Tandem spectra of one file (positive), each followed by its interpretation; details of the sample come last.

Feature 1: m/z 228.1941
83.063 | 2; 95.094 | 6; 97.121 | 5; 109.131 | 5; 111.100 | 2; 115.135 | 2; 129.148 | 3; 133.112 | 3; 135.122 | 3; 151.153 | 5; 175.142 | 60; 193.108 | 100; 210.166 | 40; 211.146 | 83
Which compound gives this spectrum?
Best ion formula, uncertain: C13H26NO2+. A better scan would help confirm this. Some main peaks are unassigned, so the spectrum may be mixed. Retention 663 s.

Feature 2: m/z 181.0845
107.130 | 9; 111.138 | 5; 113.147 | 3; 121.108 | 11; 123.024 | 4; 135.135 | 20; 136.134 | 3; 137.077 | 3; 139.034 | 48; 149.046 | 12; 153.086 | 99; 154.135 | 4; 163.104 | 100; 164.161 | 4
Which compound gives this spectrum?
Best ion formula, uncertain: C10H13O3+. A better scan would help confirm this. Some main peaks are unassigned, so the spectrum may be mixed. Retention 665 s.

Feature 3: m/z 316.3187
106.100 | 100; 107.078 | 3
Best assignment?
Best ion formula, uncertain: C19H42NO2+. A better scan would help confirm this. Some main peaks are unassigned, so the spectrum may be mixed. Retention 670 s.

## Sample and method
Instrument: LTQ Orbitrap Velos (Thermo Scientific)
Sample metadata: run type: pooled QC
Project: MetaboLights MTBLS146 - GNPS Pregnancy-Induced Metabolic Phenotype Variations in Maternal Plasma
Keywords: Homo sapiens
Repository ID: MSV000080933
